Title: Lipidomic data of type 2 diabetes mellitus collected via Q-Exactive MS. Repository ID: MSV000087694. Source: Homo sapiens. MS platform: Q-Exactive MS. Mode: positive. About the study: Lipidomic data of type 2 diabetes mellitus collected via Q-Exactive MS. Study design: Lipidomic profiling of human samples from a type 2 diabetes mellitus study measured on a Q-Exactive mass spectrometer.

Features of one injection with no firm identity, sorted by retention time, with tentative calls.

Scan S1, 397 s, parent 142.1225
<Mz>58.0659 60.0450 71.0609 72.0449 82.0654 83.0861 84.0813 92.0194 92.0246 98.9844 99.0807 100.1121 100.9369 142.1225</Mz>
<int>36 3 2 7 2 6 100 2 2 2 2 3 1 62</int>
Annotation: Ion C8H16NO+, likely [M+H]+ of C8H15NO; structure open. Confidence 0.72.
Peaks:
58.0659 = C3H8N+ loss of C5H8O
72.0449 = C3H6NO+ loss of C5H10
83.0861 = C6H11+ loss of C2H5NO
84.0813 = C5H10N+ loss of C3H6O
142.1225 = C8H16NO+ precursor

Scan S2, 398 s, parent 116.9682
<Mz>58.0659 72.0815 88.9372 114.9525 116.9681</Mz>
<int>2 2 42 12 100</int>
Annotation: Likely inorganic or metal-containing ion. Confidence 0.80.

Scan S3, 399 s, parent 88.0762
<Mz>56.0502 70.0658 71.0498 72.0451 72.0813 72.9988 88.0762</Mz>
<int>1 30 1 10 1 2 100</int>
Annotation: Ion C4H10NO+, likely [M+H]+ of C4H9NO; structure open. Confidence 0.83.
Peaks:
70.0658 = C4H8N+ loss of H2O
72.0451 = C3H6NO+ loss of CH4
88.0762 = C4H10NO+ precursor

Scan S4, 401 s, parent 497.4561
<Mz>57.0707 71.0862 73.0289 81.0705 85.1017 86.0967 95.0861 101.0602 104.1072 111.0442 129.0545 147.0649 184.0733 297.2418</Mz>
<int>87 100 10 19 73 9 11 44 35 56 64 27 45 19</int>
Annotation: By mass alone: 129.0545 C6H9O3+, 111.0442 C6H7O2+, 104.1072 C5H14NO+, 101.0602 C5H9O2+, 95.0861 C7H11+, 86.0967 C5H12N+, 85.1017 C6H13+, 81.0705 C6H9+, 73.0289 C3H5O2+, 71.0862 C5H11+. Formula: undetermined. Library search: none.

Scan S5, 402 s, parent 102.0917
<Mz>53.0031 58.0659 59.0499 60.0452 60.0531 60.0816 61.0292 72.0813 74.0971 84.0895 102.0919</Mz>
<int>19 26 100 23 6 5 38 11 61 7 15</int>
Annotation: Ion formula probably C5H12NO+. Confidence 0.90.
Peaks:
58.0659 = C3H8N+ loss of C2H4O
59.0499 = C3H7O+ loss of C2H5N
60.0452 = C2H6NO+ loss of C3H6
60.0816 = C3H10N+ loss of C2H2O
72.0813 = C4H10N+ loss of CH2O
74.0971 = C4H12N+ loss of CO
102.0919 = C5H12NO+ precursor

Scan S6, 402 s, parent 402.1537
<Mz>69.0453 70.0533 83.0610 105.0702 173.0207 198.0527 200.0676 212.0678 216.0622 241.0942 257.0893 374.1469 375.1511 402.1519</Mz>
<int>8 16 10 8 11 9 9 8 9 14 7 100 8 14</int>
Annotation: By mass alone: 105.0702 C8H9+, 83.0610 C4H7N2+, 69.0453 C3H5N2+. Formula: undetermined. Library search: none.

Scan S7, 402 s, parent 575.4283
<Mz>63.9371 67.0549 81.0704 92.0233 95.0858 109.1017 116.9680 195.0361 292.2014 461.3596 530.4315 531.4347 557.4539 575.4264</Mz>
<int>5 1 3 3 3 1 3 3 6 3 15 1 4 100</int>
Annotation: By mass alone: 109.1017 C8H13+, 95.0858 C7H11+, 81.0704 C6H9+, 67.0549 C5H7+. Formula: undetermined. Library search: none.

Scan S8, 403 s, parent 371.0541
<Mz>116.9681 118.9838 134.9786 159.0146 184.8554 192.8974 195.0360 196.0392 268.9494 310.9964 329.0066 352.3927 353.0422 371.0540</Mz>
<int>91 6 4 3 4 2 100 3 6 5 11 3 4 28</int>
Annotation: Likely metal adduct ion. Confidence 0.78.

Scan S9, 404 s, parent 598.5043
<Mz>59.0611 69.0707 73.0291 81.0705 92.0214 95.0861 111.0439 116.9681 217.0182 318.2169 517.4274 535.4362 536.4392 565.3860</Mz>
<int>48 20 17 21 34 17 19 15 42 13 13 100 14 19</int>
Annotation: Ion formula probably C35H68NO6+. Confidence 0.58.
Structure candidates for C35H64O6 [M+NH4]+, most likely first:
Corossoline, CCCCCCCCCCCCC(O)C1CCC(C(O)CCCCC(O)CCCCCCCC2=CC(C)OC2=O)O1 (6%)
4-deoxyannoreticuin, CCCCCCCCCCCCC(O)C1CCC(C(O)CCCCCC(O)CCCCCCC2=CC(C)OC2=O)O1 (6%)
Murisolin, CCCCCCCCCCCCC(O)C1CCC(C(O)CCCCCCCCCCC(O)CC2=CC(C)OC2=O)O1 (3%)
Giganin, CCCCCCCCCCCCCCC(O)C(O)CCC=CCCC(O)CCCCCC(O)CC1=CC(C)OC1=O (3%)
CCCCCCCCCCCCC1OC(C(O)CCCCCCCCCCC(O)CC2=CC(C)OC2=O)CCC1O (3%)
other (79%)
Peaks:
69.0707 = C5H9+
73.0291 = C3H5O2+
81.0705 = C6H9+
95.0861 = C7H11+
111.0439 = C6H7O2+
517.4274 = C33H57O4+ loss of C2H11NO2
535.4362 = C33H59O5+ loss of C2H9NO

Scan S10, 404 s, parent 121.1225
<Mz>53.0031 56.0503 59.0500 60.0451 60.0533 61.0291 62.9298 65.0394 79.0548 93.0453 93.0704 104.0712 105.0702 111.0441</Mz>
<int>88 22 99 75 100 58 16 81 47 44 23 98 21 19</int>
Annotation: Formula: undetermined. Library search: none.

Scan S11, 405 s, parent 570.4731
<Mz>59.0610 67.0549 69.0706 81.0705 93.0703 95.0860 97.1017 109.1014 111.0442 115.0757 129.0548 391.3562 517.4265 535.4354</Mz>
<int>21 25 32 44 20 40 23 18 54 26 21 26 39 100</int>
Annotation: By mass alone: 129.0548 C6H9O3+, 115.0757 C6H11O2+, 111.0442 C6H7O2+, 109.1014 C8H13+, 97.1017 C7H13+, 95.0860 C7H11+, 93.0703 C7H9+, 81.0705 C6H9+, 67.0549 C5H7+, 59.0610 C2H7N2+. Formula: undetermined. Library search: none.

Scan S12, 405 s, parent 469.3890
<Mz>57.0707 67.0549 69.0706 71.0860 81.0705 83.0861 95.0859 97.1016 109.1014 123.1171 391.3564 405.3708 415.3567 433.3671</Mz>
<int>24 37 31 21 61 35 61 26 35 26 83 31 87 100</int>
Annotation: Ion C28H53O5+, likely [M+H]+ of C28H52O5; structure open. Confidence 0.78.
Peaks:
57.0707 = C4H9+
67.0549 = C5H7+
69.0706 = C5H9+
71.0860 = C5H11+
81.0705 = C6H9+
83.0861 = C6H11+
95.0859 = C7H11+
97.1016 = C7H13+
109.1014 = C8H13+
123.1171 = C9H15+

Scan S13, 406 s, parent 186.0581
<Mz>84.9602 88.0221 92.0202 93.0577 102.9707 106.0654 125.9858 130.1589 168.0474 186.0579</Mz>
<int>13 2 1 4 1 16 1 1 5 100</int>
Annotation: Ion formula probably C8H12NO2S+. This spectrum alone may not be enough to confirm it. Confidence 0.84.
Peaks:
88.0221 = C3H6NS+ loss of C5H6O2
93.0577 = C6H7N+•
106.0654 = C7H8N+ loss of CH4O2S
168.0474 = C8H10NOS+ loss of H2O
186.0579 = C8H12NO2S+ precursor

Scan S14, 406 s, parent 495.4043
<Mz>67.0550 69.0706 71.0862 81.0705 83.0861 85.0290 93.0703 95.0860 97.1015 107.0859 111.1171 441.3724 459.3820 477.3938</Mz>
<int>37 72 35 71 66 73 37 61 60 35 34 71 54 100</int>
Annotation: Ion C30H55O5+, likely [M+H]+ of C30H54O5; structure open. Confidence 0.72.
Peaks:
67.0550 = C5H7+
69.0706 = C5H9+
71.0862 = C5H11+
81.0705 = C6H9+
83.0861 = C6H11+
85.0290 = C4H5O2+
93.0703 = C7H9+
95.0860 = C7H11+
97.1015 = C7H13+
107.0859 = C8H11+
111.1171 = C8H15+
477.3938 = C30H53O4+ loss of H2O

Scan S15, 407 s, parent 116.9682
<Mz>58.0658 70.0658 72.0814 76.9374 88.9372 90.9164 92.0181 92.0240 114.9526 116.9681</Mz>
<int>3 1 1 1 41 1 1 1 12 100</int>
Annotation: Likely inorganic or metal-containing ion. Confidence 0.80.

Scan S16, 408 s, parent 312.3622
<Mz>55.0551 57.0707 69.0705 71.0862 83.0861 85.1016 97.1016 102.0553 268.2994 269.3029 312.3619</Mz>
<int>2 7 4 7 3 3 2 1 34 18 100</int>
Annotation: The ion is C21H46N+.

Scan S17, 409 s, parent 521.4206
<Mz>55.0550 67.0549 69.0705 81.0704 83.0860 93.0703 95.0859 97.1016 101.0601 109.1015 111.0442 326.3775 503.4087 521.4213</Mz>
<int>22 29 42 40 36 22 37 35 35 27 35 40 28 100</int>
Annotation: Ion formula probably C32H57O5+. This scan alone may not settle the call. Confidence 0.68.
Peaks:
55.0550 = C4H7+
67.0549 = C5H7+
69.0705 = C5H9+
81.0704 = C6H9+
83.0860 = C6H11+
93.0703 = C7H9+
95.0859 = C7H11+
97.1016 = C7H13+
101.0601 = C5H9O2+
109.1015 = C8H13+
111.0442 = C6H7O2+
521.4213 = C32H57O5+ precursor

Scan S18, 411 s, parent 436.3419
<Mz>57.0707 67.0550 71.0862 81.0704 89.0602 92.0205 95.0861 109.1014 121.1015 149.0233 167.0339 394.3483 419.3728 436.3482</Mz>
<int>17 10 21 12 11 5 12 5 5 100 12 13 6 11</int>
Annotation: [M+NH4]+ of C26H42O4; a weak lead is Diisononyl phthalate, CC(C)CCCCCCOC(=O)c1ccccc1C(=O)OCCCCCCC(C)C or something close to it. Class: Benzene and substituted derivatives. This scan alone may not settle the call. Confidence 0.62.
Structure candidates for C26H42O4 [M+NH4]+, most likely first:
Diisononyl phthalate, CC(C)CCCCCCOC(=O)c1ccccc1C(=O)OCCCCCCC(C)C (49%)
Dinonyl phthalate, CCCCCCCCCOC(=O)c1ccccc1C(=O)OCCCCCCCCC (3%)
other (48%)
Peaks:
57.0707 = C4H9+
67.0550 = C5H7+
71.0862 = C5H11+
81.0704 = C6H9+
95.0861 = C7H11+
109.1014 = C8H13+
121.1015 = C9H13+
149.0233 = C8H5O3+
167.0339 = C8H7O4+
436.3482 = C26H46NO4+ precursor

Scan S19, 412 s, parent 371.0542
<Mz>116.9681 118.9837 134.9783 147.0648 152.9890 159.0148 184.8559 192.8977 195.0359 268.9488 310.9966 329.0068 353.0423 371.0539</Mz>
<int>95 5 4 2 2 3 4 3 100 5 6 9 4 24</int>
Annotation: Likely metal adduct ion. Confidence 0.78.

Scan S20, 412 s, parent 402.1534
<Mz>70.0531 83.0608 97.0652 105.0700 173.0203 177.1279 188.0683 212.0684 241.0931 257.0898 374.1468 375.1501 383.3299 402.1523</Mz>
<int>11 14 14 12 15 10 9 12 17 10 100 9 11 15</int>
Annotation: By mass alone: 105.0700 C8H9+, 97.0652 C6H9O+, 83.0608 C4H7N2+. Formula: undetermined. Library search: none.

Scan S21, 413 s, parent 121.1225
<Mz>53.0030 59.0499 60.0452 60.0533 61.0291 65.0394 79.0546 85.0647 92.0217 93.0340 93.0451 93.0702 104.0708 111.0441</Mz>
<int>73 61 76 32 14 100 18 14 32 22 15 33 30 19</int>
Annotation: Formula: undetermined. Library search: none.

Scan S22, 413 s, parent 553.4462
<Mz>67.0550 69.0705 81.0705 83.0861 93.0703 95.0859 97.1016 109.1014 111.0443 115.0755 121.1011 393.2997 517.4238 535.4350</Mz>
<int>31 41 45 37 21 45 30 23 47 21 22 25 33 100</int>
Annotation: By mass alone: 121.1011 C9H13+, 115.0755 C6H11O2+, 111.0443 C6H7O2+, 109.1014 C8H13+, 97.1016 C7H13+, 95.0859 C7H11+, 93.0703 C7H9+, 83.0861 C6H11+, 81.0705 C6H9+, 69.0705 C5H9+. Formula: undetermined. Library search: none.

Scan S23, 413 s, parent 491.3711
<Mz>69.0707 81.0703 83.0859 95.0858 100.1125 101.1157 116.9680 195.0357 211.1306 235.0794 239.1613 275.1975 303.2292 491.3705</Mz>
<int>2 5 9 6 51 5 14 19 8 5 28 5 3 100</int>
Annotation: Ion formula probably C28H52NaO5+. This ion alone may not settle the call.

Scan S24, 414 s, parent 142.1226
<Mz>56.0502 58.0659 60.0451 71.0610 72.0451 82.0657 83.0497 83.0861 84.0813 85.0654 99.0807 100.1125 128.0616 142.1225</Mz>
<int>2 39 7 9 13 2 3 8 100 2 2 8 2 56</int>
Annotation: Ion C8H16NO+, likely [M+H]+ of C8H15NO; structure open. Confidence 0.72.
Peaks:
58.0659 = C3H8N+ loss of C5H8O
60.0451 = C2H6NO+ loss of C6H10
72.0451 = C3H6NO+ loss of C5H10
83.0861 = C6H11+ loss of C2H5NO
84.0813 = C5H10N+ loss of C3H6O
100.1125 = C6H14N+ loss of C2H2O
142.1225 = C8H16NO+ precursor

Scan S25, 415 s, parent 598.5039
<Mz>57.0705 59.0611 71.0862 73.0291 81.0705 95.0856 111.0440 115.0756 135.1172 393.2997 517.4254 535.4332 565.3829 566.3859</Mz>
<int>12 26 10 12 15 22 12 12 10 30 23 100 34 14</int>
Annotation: Ion formula probably C35H68NO6+.

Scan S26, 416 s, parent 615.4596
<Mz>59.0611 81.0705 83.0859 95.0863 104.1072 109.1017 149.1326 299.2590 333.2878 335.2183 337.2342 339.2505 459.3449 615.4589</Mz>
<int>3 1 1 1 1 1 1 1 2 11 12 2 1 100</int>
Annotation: Ion formula probably C36H64NaO6+. This scan alone may not settle the call.

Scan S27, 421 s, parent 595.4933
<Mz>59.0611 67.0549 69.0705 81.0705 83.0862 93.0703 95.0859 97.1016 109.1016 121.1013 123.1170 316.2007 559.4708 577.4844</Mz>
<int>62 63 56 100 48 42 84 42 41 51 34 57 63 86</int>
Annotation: Ion formula probably C36H67O6+. Confidence 0.88.
Peaks:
67.0549 = C5H7+
69.0705 = C5H9+
81.0705 = C6H9+
83.0862 = C6H11+
93.0703 = C7H9+
95.0859 = C7H11+
97.1016 = C7H13+
109.1016 = C8H13+
121.1013 = C9H13+
123.1170 = C9H15+
577.4844 = C36H65O5+ loss of H2O

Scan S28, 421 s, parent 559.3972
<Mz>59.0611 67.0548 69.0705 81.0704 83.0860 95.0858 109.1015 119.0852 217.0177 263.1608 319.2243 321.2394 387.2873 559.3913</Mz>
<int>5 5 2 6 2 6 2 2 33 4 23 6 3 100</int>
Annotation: By mass alone: 109.1015 C8H13+, 95.0858 C7H11+, 83.0860 C6H11+, 81.0704 C6H9+, 69.0705 C5H9+, 67.0548 C5H7+, 59.0611 C2H7N2+. Formula: undetermined. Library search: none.

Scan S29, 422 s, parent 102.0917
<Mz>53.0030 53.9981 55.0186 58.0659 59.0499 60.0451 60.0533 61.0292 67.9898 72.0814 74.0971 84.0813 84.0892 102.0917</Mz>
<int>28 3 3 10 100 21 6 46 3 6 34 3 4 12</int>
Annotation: Ion formula probably C5H12NO+. May be an in-source fragment. Confidence 0.90.
Peaks:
58.0659 = C3H8N+ loss of C2H4O
59.0499 = C3H7O+ loss of C2H5N
60.0451 = C2H6NO+ loss of C3H6
72.0814 = C4H10N+ loss of CH2O
74.0971 = C4H12N+ loss of CO
102.0917 = C5H12NO+ precursor
